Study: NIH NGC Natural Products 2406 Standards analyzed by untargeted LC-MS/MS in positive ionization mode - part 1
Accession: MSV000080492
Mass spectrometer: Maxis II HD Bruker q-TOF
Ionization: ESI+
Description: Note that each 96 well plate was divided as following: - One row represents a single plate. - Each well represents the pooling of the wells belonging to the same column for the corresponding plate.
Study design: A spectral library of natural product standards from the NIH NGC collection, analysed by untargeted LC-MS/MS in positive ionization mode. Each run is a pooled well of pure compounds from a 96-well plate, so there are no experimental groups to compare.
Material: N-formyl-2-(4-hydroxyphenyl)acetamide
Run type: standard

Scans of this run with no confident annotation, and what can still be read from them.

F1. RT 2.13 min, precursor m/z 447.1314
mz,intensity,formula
164.041,87,
163.039,999,C9H7O3+
145.029,123,C9H5O2+
135.044,192,C8H7O2+
117.033,81,C8H5O+
-> Best ion formula, uncertain: C22H23O10+. This scan alone may not settle the call.

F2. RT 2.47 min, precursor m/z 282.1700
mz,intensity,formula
264.161,280,C15H22NO3+
246.150,380,C15H20NO2+
236.166,96,C14H22NO2+
228.141,137,C15H18NO+
222.149,999,C13H20NO2+
218.150,104,
206.120,155,C12H16NO2+
204.139,410,C13H18NO+
194.151,117,
192.102,452,C11H14NO2+
180.136,122,
178.090,144,
176.141,112,
174.088,177,
164.106,156,C10H14NO+
163.065,113,
162.091,99,C10H12NO+
150.090,381,C9H12NO+
146.097,150,C10H12N+
138.093,132,C8H12NO+
136.079,116,
133.097,124,
132.080,135,C9H10N+
122.094,175,
119.090,110,
118.069,97,
107.076,112,
105.070,147,C8H9+
-> C15H24NO4+; most likely C15H23NO4 as [M+H]+. No structure assigned.

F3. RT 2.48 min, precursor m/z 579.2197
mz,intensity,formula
346.171,71,
302.110,231,
301.105,999,
300.291,113,
298.163,90,
282.173,621,
280.132,78,
268.841,120,
264.160,384,
263.936,70,
261.114,88,C15H17O4+
246.148,259,
222.151,568,
218.152,124,
205.124,145,C13H17O2+
202.068,80,
192.103,427,
191.067,105,C9H12NaO3+
190.161,77,
190.062,87,
168.101,87,
166.085,71,
150.090,199,
131.073,87,
128.143,107,
121.060,82,
107.088,70,
81.066,97,
-> C30H36NaO10+; most likely C15H18O5 as [2M+Na]+. No structure assigned. Another ion of the same compound would help confirm this.

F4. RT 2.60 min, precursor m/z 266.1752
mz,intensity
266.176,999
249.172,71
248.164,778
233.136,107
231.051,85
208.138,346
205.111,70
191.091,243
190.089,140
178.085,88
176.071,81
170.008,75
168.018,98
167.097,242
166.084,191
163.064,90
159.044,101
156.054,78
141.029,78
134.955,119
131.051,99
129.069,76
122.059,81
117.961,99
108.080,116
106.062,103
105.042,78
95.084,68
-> Best ion formula, uncertain: C15H24NO3+.

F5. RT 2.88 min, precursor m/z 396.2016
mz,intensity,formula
259.099,44,
220.069,88,
219.065,999,C12H11O4+
205.048,228,C11H9O4+
189.056,115,C11H9O3+
175.039,121,C10H7O3+
161.059,47,C10H9O2+
159.046,97,C10H7O2+
147.042,54,C9H7O2+
131.050,133,C9H7O+
115.053,47,C9H7+
-> [M+NH4]+ of C20H26O7; probably COc1cc2oc(=O)ccc2cc1C(O)C(OC(=O)CC(C)C)C(C)(C)O or a near isomer.
Structure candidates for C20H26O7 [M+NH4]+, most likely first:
- COc1cc2oc(=O)ccc2cc1C(O)C(OC(=O)CC(C)C)C(C)(C)O (0.40)
- COc1cc2oc(=O)ccc2cc1C(OC(=O)CC(C)C)C(O)C(C)(C)O (0.36)
- something else (0.24)

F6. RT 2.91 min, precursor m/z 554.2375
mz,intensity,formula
261.111,390,C15H17O4+
243.104,109,
232.104,44,
231.101,86,C14H15O3+
203.031,64,
190.056,131,
189.054,999,C11H9O3+
175.040,51,C10H7O3+
133.062,43,
131.050,187,C9H7O+
-> Best ion formula, uncertain: C30H36NO9+.

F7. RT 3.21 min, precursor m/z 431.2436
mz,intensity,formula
311.165,310,C20H23O3+
231.109,410,
211.115,286,
209.095,298,C15H13O+
199.078,284,
193.099,359,
187.113,309,C13H15O+
185.094,564,
181.099,536,C14H13+
180.098,304,
178.078,346,
166.077,325,
165.070,585,C13H9+
159.082,292,C11H11O+
157.102,999,C12H13+
153.069,337,C12H9+
145.100,521,C11H13+
143.086,390,C11H11+
142.077,656,
141.069,860,C11H9+
136.061,579,
131.085,306,C10H11+
129.068,468,C10H9+
119.049,333,C8H7O+
117.071,289,C9H9+
105.069,408,C8H9+
93.071,304,C7H9+
91.054,537,C7H7+
-> Best ion formula, uncertain: C25H35O6+.

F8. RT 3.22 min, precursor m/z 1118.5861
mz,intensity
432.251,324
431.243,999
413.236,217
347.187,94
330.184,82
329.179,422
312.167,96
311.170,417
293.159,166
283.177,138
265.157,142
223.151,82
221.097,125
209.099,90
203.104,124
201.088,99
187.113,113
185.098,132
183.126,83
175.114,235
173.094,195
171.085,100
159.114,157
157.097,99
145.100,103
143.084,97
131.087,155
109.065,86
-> C55H89O23+; most likely C55H88O23 as [M+H]+. No structure assigned. The selected precursor is its M+1 isotope peak.

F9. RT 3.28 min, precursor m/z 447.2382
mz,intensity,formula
229.124,277,C15H17O2+
205.072,285,C8H13O6+
189.095,216,
185.094,317,C13H13O+
183.083,518,
181.102,373,C14H13+
181.068,228,
178.082,293,
171.083,265,
165.068,212,C13H9+
158.077,229,
157.102,719,C12H13+
157.064,266,C11H9O+
155.082,999,
155.061,357,
153.071,607,C12H9+
145.066,376,C10H9O+
143.085,603,C11H11+
142.080,329,
141.073,258,
133.062,260,
132.058,324,
130.075,218,
129.072,439,
128.061,625,
117.071,532,C9H9+
115.055,225,C9H7+
103.053,292,C8H7+
-> Best ion formula, uncertain: C25H35O7+.

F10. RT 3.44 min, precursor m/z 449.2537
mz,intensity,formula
311.164,999,
294.171,145,
293.155,368,
283.168,178,C19H23O2+
275.125,299,C16H19O4+
265.164,299,C12H25O6+
257.135,183,C13H21O5+
245.097,136,C18H13O+
240.111,152,
223.113,300,C16H15O+
220.926,133,
215.107,129,C14H15O2+
201.092,212,C13H13O2+
199.076,364,C13H11O2+
195.113,347,
185.059,149,C12H9O2+
183.083,226,C13H11O+
180.092,281,
179.086,291,C14H11+
173.062,181,
169.106,223,
167.086,177,C13H11+
161.092,181,
155.087,442,C12H11+
149.058,153,
145.101,155,C11H13+
143.089,221,
131.085,150,C10H11+
-> Best ion formula, uncertain: C25H37O7+. Another ion of the same compound would help confirm this.

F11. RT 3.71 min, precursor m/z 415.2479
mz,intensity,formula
313.178,512,C20H25O3+
295.168,999,C20H23O2+
277.159,239,
267.177,457,C19H23O+
249.163,368,C19H21+
235.146,301,C18H19+
225.127,508,C16H17O+
207.118,450,C16H15+
205.102,223,C16H13+
193.101,378,C15H13+
192.092,229,
183.121,377,
183.085,268,
181.099,221,C14H13+
179.083,325,
171.084,453,
169.098,318,
165.067,426,
159.082,242,C11H11O+
155.085,882,C12H11+
153.067,304,
145.104,408,
143.085,589,C11H11+
142.076,349,
141.070,300,C11H9+
128.060,321,
105.070,249,C8H9+
93.071,233,C7H9+
-> Best ion formula, uncertain: C25H35O5+.

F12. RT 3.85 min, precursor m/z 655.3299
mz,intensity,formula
655.331,477,
420.231,86,
419.227,218,
239.118,54,
238.117,141,
237.112,999,C13H17O4+
220.104,150,
219.101,695,C13H15O3+
191.107,78,C12H15O2+
165.054,51,C9H9O3+
163.076,44,C10H11O2+
149.060,59,C9H9O2+
-> Best ion formula, uncertain: C35H47N2O10+. This scan alone may not settle the call.

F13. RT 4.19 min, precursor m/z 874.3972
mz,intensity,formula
874.399,370,precursor
639.296,68,
638.295,181,C35H44NO10+
402.193,178,
238.114,128,
237.111,999,C13H17O4+
220.103,85,
219.101,562,C13H15O3+
-> Best ion formula, uncertain: C48H60NO14+. This scan alone may not settle the call.

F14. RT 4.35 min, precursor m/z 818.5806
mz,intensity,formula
818.586,148,precursor
256.235,142,
255.231,999,C16H31O2+
133.085,62,C6H13O3+
89.059,72,C4H9O2+
-> [M+NH4]+ of C40H80O15; probably CCCCCCCCCCCCCC(=O)OCCOCCOCCOCCOCCOCCOCCOCCOCCOCCOCCOCCOCCO or a near isomer.
Structure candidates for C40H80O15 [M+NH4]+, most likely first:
- CCCCCCCCCCCCCC(=O)OCCOCCOCCOCCOCCOCCOCCOCCOCCOCCOCCOCCOCCO (0.78)
- something else (0.22)

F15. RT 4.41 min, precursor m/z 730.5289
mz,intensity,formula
730.532,100,precursor
714.497,43,C35H72NO13+
377.269,62,C23H37O4+
257.236,47,
256.234,194,
255.233,999,C16H31O2+
237.114,43,C13H17O4+
147.119,46,
133.086,63,C6H13O3+
121.101,55,C9H13+
89.058,71,C4H9O2+
-> [M+NH4]+ of C36H72O13; probably CCCCCCCCCCCCCC(=O)OCCOCCOCCOCCOCCOCCOCCOCCOCCOCCOCCO or a near isomer. This scan alone may not settle the call.
Structure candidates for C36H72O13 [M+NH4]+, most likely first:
- CCCCCCCCCCCCCC(=O)OCCOCCOCCOCCOCCOCCOCCOCCOCCOCCOCCO (0.71)
- something else (0.29)

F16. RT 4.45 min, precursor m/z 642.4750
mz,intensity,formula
642.481,44,precursor
625.436,138,
564.270,46,
435.802,45,
309.246,46,
256.234,104,
255.233,999,C16H31O2+
219.111,72,
177.111,41,C8H17O4+
155.070,52,C8H11O3+
133.081,66,
89.057,81,
83.084,50,C6H11+
79.016,44,
-> [M+NH4]+ of C32H64O11; a weak lead is CCCCCCCCCCCCCC(=O)OCCOCCOCCOCCOCCOCCOCCOCCOCCO or something close to it.
Structure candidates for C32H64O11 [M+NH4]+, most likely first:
- CCCCCCCCCCCCCC(=O)OCCOCCOCCOCCOCCOCCOCCOCCOCCO (0.69)
- something else (0.31)

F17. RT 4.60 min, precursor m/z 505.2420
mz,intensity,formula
269.139,42,C14H21O5+
252.133,80,
251.127,999,C14H19O4+
237.111,473,C13H17O4+
233.116,703,C14H17O3+
220.103,88,
219.100,386,C13H15O3+
218.092,302,
204.075,40,
203.104,52,
203.067,148,
202.094,42,
193.087,43,C11H13O3+
193.048,57,C10H9O4+
181.085,141,C10H13O3+
179.068,63,
176.081,51,
167.070,97,C9H11O3+
163.074,99,C10H11O2+
149.059,57,C9H9O2+
-> Best ion formula, uncertain: C27H37O9+.
